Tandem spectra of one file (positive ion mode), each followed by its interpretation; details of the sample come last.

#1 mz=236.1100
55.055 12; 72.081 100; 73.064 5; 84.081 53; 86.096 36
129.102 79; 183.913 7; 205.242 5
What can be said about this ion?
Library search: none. Formula: undetermined. By mass alone: 129.102 C6H13N2O+, 86.096 C5H12N+, 84.081 C5H10N+, 72.081 C4H10N+, 55.055 C4H7+. Retention time: 2.7 min.

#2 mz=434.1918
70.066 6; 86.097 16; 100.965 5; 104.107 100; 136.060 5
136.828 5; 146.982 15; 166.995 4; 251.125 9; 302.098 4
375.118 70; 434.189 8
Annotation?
A weak lead: LPC 9:1;O, C17H34NO8P, [M+Na]+. Estimated probability 0.50. Retention time: 2.7 min.
Fragment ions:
  70.066 C4H8N+
  86.097 C5H12N+
  104.107 C5H14NO+
  136.060 C4H10NO4+
  146.982 C2H5NaO4P+
  251.125 C12H20NaO4+
  375.118 C14H25NaO8P+ (C3H9N lost)
  434.189 C17H34NNaO8P+ precursor

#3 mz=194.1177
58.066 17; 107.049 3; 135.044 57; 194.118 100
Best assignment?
[M]+ of C11H16NO2; best candidate, uncertain: (4-carboxyphenyl)methyl-trimethylazanium, C[N+](C)(C)Cc1ccc(C(=O)O)cc1. Estimated probability 0.58. Retention time: 2.7 min.
Fragment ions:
  58.066 C3H8N+
  107.049 C7H7O+ (C4H9NO lost)
  135.044 C8H7O2+ (C3H9N lost)
  194.118 C11H16NO2+ precursor
Candidates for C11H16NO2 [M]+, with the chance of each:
  58% (4-carboxyphenyl)methyl-trimethylazanium, C[N+](C)(C)Cc1ccc(C(=O)O)cc1
  6% (3-carboxyphenyl)methyl-trimethylazanium, C[N+](C)(C)Cc1cccc(C(=O)O)c1
  36% none of these

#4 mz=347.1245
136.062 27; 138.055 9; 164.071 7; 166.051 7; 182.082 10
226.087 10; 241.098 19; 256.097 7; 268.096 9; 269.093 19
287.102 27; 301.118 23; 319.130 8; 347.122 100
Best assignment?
Ion formula probably C17H19N2O6+. Estimated probability 0.57. Retention time: 2.7 min.
Fragment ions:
  138.055 C7H8NO2+
  164.071 C9H10NO2+
  166.051 C8H8NO3+
  182.082 C9H12NO3+
  256.097 C15H14NO3+ (C2H5NO3 lost)
  268.096 C16H14NO3+ (CH5NO3 lost)
  269.093 C15H13N2O3+ (C2H6O3 lost)
  287.102 C15H15N2O4+ (C2H4O2 lost)
  301.118 C16H17N2O4+ (CH2O2 lost)
  347.122 C17H19N2O6+ precursor
Candidates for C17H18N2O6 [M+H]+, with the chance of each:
  14% O=Cc1cc(CCC(=O)O)c(Cc2[nH]c(C=O)cc2CCC(=O)O)[nH]1
  86% none of these

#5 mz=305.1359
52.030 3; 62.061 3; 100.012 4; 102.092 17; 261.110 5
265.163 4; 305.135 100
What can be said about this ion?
Ion formula probably C15H22NaO5+. This scan alone may not settle the call. Retention time: 2.8 min.

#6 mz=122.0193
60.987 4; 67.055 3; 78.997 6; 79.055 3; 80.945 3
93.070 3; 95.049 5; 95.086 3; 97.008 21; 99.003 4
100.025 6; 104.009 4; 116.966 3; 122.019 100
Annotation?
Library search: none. Formula: undetermined. Precursor loses H2O to 104.009. Retention time: 2.9 min.

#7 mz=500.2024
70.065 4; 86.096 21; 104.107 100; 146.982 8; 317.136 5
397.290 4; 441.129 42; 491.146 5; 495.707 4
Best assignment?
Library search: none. Candidate ion formulas, none certain: C25H30N3O8+ (67% of fragment height). The first would be C25H29N3O8 as [M+H]+. If C25H30N3O8+: fragment formulas: 441.129 C22H21N2O8+, 317.136 C13H21N2O7+, 104.107 C5H14NO+, 86.096 C5H12N+, 70.065 C4H8N+. Precursor loses C3H9N to 441.129. Retention time: 2.9 min.

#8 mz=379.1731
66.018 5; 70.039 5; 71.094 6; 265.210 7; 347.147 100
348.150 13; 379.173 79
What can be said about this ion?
Ion formula probably C18H28NaO7+. Estimated probability 0.53. Retention time: 2.9 min.
Fragment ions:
  347.147 C17H24NaO6+ (CH4O lost)
  379.173 C18H28NaO7+ precursor

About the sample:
Organism: Mus musculus
MS platform: Q Exactive
Preparation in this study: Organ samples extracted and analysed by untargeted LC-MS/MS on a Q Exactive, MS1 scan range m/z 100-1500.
Sex: female
Material: heart
Dataset: ABX 3D Mouse Plates 22-28
